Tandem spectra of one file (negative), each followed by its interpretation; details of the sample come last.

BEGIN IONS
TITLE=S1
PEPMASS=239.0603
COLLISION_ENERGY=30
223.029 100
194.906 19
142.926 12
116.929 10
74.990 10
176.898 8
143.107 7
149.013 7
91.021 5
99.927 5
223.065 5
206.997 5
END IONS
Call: Ranked ion formulas (unconfirmed): C9H11N4O2S- 0.33; C8H15O6S- 0.13. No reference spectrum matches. tR 11.9 min.

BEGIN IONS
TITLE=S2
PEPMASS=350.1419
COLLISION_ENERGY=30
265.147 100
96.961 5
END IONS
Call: Ranked ion formulas (unconfirmed): C18H24NO4S- 0.74. Top candidate: [M-H]- of C18H25NO4S. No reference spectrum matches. tR 11.6 min.

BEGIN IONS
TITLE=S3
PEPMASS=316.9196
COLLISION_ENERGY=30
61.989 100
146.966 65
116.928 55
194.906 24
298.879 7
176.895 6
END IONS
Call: Reads as salt cluster ion (N4O12Na3-). Confidence 0.85. The spectrum may be mixed. tR 11.6 min.

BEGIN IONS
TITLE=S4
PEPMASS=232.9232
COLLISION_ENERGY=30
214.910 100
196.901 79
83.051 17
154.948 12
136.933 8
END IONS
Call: Reads as inorganic or metal-containing ion. Confidence 0.80. The spectrum may be mixed. tR 11.6 min.

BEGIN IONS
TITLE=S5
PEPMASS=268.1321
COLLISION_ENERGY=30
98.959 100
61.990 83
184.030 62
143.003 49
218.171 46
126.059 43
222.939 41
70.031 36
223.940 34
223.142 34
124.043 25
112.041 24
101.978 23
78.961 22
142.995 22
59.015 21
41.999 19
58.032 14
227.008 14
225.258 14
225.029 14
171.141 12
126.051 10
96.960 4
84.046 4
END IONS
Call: By mass alone: 112.041 C5H6NO2-, 70.031 C3H4NO-, 59.015 C2H3O2-. Formula: undetermined. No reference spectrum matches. tR 11.6 min.

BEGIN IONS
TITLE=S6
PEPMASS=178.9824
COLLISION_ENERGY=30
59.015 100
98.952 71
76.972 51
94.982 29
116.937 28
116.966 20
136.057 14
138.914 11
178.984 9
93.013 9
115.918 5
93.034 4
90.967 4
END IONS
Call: Reads as inorganic or metal-containing ion. Confidence 0.80. The spectrum may be mixed. tR 11.6 min.

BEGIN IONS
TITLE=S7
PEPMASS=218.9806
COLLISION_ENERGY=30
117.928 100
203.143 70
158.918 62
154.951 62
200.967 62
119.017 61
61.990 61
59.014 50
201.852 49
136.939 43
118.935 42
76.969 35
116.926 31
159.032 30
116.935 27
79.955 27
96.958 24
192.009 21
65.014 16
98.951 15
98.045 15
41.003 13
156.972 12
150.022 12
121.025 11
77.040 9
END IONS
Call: By mass alone: 59.014 C2H3O2-, 41.003 C2HO-. Formula: undetermined. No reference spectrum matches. The spectrum may be mixed. tR 11.8 min.

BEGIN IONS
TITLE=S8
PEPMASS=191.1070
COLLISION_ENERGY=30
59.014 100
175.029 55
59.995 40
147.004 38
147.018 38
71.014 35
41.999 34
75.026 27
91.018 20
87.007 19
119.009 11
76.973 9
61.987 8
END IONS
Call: Best ion formula, uncertain: C12H15O2-. Some main peaks are unassigned, so the spectrum may be mixed. The spectrum may be mixed. tR 11.6 min.

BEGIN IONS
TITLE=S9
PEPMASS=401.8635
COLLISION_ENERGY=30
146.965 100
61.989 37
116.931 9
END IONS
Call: Reads as inorganic or metal-containing ion. Confidence 0.80. The spectrum may be mixed. tR 11.9 min.

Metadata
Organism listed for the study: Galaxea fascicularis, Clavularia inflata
Instrument: ABI Sciex 6600 TripleTOF
Method: HILIC, negative mode
Treatment: control (27 °C)
Material: whole coral holobiont
Time: 72 h
Run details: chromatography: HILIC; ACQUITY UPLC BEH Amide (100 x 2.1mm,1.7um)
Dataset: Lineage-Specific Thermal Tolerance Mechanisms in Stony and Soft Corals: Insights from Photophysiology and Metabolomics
